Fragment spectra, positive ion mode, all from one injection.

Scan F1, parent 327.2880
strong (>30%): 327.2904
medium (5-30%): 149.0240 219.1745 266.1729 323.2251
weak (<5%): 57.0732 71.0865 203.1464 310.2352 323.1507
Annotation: Fragments with one fitting formula: 71.0865 C5H11+. No formula scored well. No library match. tR 193 s.

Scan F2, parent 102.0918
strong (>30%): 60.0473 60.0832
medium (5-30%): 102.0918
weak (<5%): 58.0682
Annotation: Ion formula probably C5H12NO+. Some main peaks are unassigned, so the spectrum may be mixed. tR 198 s.

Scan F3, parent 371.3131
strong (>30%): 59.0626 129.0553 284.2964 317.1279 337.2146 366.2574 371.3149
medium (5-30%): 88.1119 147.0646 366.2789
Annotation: Ion formula probably C22H43O4+. A better scan would help confirm this. Some main peaks are unassigned, so the spectrum may be mixed. tR 199 s.

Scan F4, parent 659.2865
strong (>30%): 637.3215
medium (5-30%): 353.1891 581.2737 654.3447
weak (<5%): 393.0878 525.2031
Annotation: Ion formula probably C33H50NaO8P2+. Some main peaks are unassigned, so the spectrum may be mixed. tR 199 s.

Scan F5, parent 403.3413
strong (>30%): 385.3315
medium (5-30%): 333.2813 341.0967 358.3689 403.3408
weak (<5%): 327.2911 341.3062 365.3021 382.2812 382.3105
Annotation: Ion formula probably C23H47O5+. tR 204 s.
Structure candidates for C23H46O5 [M+H]+, most likely first: [2-hydroxy-3-(2-hydroxyethoxy)propyl] octadecanoate, CCCCCCCCCCCCCCCCCC(=O)OCC(O)COCCO (0.33) | [1-hydroxy-3-(2-hydroxyethoxy)propan-2-yl] octadecanoate, CCCCCCCCCCCCCCCCCC(=O)OC(CO)COCCO (0.07) | [(3S,4R)-2,3,4-trihydroxypentyl] octadecanoate, CCCCCCCCCCCCCCCCCC(=O)OCC(O)C(O)C(C)O (0.06) | CC(CCC(C(=O)OCC(CO)(CO)CO)C(C)CC(C)(C)C)CC(C)(C)C (0.05) | other (0.49)
Peak assignments: 403.3408 = precursor | 385.3315 = C23H45O4+ (H2O lost)

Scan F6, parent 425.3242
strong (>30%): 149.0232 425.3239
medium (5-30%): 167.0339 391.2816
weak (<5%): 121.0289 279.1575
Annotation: Ion formula probably C23H46NaO5+. Another ion of the same compound would help confirm this. tR 206 s.

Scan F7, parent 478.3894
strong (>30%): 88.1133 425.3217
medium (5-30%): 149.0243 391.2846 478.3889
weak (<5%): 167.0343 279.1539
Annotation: Ion formula probably C29H52NO4+. This spectrum alone may not be enough to confirm it. tR 207 s.

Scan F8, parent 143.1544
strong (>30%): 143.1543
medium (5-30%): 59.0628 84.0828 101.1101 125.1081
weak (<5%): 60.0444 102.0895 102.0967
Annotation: Ion formula probably C8H19N2+. This spectrum alone may not be enough to confirm it. tR 208 s.

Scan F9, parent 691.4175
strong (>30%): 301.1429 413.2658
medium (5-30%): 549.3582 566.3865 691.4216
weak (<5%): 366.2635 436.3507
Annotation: Ion C40H60NaO8+, likely [M+Na]+ of C40H60O8; structure open. tR 209 s.
Structure candidates for C40H60O8 [M+Na]+, most likely first: CCC(C)C(=O)c1c(O)c(CC=C(C)C)c(O)c(C(CCCCC(C)C)c2c(O)c(CC=C(C)C)c(O)c(C(O)C(C)CC)c2O)c1O (in silico) (0.14) | other (0.86)
Peak assignments: 691.4216 = precursor | 413.2658 = C24H38NaO4+

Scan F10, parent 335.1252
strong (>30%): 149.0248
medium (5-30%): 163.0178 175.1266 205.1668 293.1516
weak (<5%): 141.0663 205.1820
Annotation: Composition C19H20NaO4+; not identified further. Another ion of the same compound would help confirm this. tR 210 s.

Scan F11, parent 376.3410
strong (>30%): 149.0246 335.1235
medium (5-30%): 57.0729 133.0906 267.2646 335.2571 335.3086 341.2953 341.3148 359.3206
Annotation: Ion formula probably C21H46NO4+. A better scan would help confirm this. Some main peaks are unassigned, so the spectrum may be mixed. tR 211 s.

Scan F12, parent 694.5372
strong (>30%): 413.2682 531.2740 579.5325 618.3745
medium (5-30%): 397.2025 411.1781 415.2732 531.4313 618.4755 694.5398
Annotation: Ion formula probably C37H77NO8P+. tR 212 s.

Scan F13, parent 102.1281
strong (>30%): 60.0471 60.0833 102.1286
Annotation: Ion formula probably C6H16N+. Some main peaks are unassigned, so the spectrum may be mixed. tR 213 s.

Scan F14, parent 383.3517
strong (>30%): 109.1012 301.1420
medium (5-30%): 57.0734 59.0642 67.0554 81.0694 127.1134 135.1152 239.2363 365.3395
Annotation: Fragments with one fitting formula: 109.1012 C8H13+, 81.0694 C6H9+. No formula scored well. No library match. tR 215 s.

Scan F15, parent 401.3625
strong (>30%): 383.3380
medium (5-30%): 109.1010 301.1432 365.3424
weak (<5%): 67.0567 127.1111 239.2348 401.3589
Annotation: Neutral losses: 2 H2O to 365.3424. Fragments with one fitting formula: 109.1010 C8H13+. No formula scored well. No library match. tR 216 s.

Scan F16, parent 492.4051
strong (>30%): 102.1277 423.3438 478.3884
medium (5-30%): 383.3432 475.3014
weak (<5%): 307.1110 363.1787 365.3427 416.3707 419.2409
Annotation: Ion formula probably C30H54NO4+. tR 217 s.
Peak assignments: 478.3884 = C29H52NO4+ (CH2 lost) | 365.3427 = C24H45O2+ | 102.1277 = C6H16N+

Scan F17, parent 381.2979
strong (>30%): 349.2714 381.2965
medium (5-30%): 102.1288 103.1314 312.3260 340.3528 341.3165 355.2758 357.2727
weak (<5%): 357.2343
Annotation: Ion formula probably C21H42NaO4+. Another ion of the same compound would help confirm this. tR 221 s.

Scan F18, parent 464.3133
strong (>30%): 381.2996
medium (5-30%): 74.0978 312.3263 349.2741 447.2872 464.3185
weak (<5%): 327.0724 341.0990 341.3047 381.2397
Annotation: Neutral losses: NH3 to 447.2872. Tentative formulas, best first: C23H47NO6P+ (score 0.67, explains 63%); C25H42N3O5+ (score 0.19, explains 67%). Assuming C23H47NO6P+: assigned ions: 447.2872 C23H44O6P+, 381.2397 C18H38O6P+, 349.2741 C22H37O3+, 341.3047 C21H41O3+, 312.3263 C20H42NO+. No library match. tR 221 s.

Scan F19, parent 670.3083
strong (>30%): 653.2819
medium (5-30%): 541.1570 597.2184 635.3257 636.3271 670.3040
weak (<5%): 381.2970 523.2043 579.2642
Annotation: Neutral losses: NH3 to 653.2819. Tentative formulas, best first: C36H43F3N3O6+ (score 0.11, explains 81%). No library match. tR 222 s.

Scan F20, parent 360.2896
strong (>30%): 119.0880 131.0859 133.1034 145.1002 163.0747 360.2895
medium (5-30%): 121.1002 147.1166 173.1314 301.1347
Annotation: Ion formula probably C23H38NO2+. A better scan would help confirm this. tR 223 s.

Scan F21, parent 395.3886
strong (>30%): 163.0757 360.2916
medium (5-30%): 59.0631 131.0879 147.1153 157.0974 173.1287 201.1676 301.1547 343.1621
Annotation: Ion formula probably C26H51O2+. Another ion of the same compound would help confirm this. Some main peaks are unassigned, so the spectrum may be mixed. tR 223 s.

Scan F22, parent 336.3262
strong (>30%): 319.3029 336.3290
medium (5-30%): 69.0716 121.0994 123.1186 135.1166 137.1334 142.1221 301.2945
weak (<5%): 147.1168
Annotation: Fragments with one fitting formula: 137.1334 C10H17+, 135.1166 C10H15+. No formula scored well. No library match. tR 228 s.

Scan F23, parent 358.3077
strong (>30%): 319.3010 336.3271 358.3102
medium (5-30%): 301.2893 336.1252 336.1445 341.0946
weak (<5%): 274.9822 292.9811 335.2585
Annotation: Ion formula probably C22H41NNaO+. Another ion of the same compound would help confirm this. tR 229 s.

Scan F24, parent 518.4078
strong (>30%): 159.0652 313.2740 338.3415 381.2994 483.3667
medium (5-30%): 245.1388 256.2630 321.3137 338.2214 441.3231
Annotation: Tentative formulas, best first: C28H56NO7+ (score 0.18, explains 68%). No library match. tR 233 s.

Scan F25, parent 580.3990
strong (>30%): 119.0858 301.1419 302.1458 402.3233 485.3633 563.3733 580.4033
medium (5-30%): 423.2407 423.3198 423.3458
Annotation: Neutral losses: NH3 to 563.3733. Fragments with one fitting formula: 119.0858 C9H11+. No formula scored well. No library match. tR 235 s.

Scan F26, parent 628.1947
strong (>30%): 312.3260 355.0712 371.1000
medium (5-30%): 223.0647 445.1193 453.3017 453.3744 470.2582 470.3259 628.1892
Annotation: Reads as siloxane background ion. A better scan would help confirm this. tR 237 s.

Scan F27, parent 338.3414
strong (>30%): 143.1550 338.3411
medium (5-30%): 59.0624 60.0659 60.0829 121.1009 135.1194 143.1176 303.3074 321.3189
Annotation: Composition C22H44NO+; not identified further. tR 241 s.

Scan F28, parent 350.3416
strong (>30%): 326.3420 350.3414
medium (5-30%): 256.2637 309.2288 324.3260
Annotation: Tentative formulas, best first: C23H44NO+ (score 0.82, explains 68%). Top candidate: [M+H]+ of C23H43NO. Assuming C23H44NO+: fragment formulas: 324.3260 C21H42NO+, 256.2637 C16H34NO+. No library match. tR 244 s.

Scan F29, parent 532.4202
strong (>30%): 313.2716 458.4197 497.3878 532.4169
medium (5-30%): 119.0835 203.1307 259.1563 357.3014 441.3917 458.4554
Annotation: Neutral losses: C2H2O3 to 458.4197. No formula scored well. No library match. tR 249 s.

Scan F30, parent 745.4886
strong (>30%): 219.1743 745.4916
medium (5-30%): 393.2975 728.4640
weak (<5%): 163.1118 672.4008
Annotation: Tentatively CC(C)(C)c1cc(Cn2c(=O)n(Cc3cc(C(C)(C)C)c(O)c(C(C)(C)C)c3)c(=O)n(Cc3cc(C(C)(C)C)c(O)c(C(C)(C)C)c3)c2=O)ccc1O (C44H61N3O6, [M+NH4]+). Likely class: Benzene and substituted derivatives. tR 250 s.
Structure candidates for C44H61N3O6 [M+NH4]+, most likely first: CC(C)(C)c1cc(Cn2c(=O)n(Cc3cc(C(C)(C)C)c(O)c(C(C)(C)C)c3)c(=O)n(Cc3cc(C(C)(C)C)c(O)c(C(C)(C)C)c3)c2=O)ccc1O (0.67) | other (0.33)
Peak assignments: 745.4916 = precursor | 728.4640 = C44H62N3O6+ (NH3 lost) | 393.2975 = C19H41N2O6+ | 219.1743 = C15H23O+ | 163.1118 = C11H15O+

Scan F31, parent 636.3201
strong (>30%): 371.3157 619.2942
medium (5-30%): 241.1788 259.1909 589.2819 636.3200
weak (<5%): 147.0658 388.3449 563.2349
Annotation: Neutral losses: NH3 to 619.2942. No formula scored well. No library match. tR 252 s.

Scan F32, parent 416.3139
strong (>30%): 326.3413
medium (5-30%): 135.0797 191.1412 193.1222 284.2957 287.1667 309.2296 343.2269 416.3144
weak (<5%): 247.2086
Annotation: Ion formula probably C26H42NO3+. Some main peaks are unassigned, so the spectrum may be mixed. tR 259 s.

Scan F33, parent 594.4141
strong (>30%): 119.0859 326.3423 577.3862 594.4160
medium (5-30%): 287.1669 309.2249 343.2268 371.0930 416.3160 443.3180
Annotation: Neutral losses: NH3 to 577.3862. Tentative formulas, best first: C37H56NO5+ (score 0.74, explains 74%); C32H56N3O7+ (score 0.11, explains 77%). Top candidate: [M+NH4]+ of C37H52O5. Assuming C37H56NO5+: assigned ions: 577.3862 C37H53O5+, 416.3160 C26H42NO3+, 343.2268 C22H31O3+, 326.3423 C21H44NO+, 119.0859 C9H11+. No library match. tR 260 s.

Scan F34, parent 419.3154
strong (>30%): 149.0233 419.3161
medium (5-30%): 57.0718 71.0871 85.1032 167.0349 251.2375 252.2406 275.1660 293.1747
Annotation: Ion C26H43O4+, likely [M+H]+ of C26H42O4; structure open. Likely class: Benzene and substituted derivatives. tR 265 s.
Structure candidates for C26H42O4 [M+H]+, most likely first: Diisononyl phthalate, CC(C)CCCCCCOC(=O)c1ccccc1C(=O)OCCCCCCC(C)C (0.10) | bis(4,6-dimethylheptan-2-yl) benzene-1,2-dicarboxylate, CC(C)CC(C)CC(C)OC(=O)c1ccccc1C(=O)OC(C)CC(C)CC(C)C (0.08) | bis(4,5,5-trimethylhexyl) benzene-1,2-dicarboxylate, CC(CCCOC(=O)c1ccccc1C(=O)OCCCC(C)C(C)(C)C)C(C)(C)C (0.07) | CCCC(C)CC(C)COC(=O)c1ccccc1C(=O)OCCCC(C)CC(C)C (0.06) | bis(4,5-dimethylheptyl) benzene-1,2-dicarboxylate, CCC(C)C(C)CCCOC(=O)c1ccccc1C(=O)OCCCC(C)C(C)CC (0.05) | other (0.64)
Peak assignments: 419.3161 = precursor | 293.1747 = C17H25O4+ | 275.1660 = C17H23O3+ | 251.2375 = C17H31O+ | 167.0349 = C8H7O4+ | 149.0233 = C8H5O3+

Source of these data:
Organism: Mus musculus
Time: 1 year old
Genotype: Abca1/Abcg1 double knockout, cone specific
Material: retinal tissue
Study: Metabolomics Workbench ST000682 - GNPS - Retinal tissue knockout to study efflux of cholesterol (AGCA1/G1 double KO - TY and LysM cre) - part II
Keywords: Metabolomics Workbench, ST000682, MS analysis
Repository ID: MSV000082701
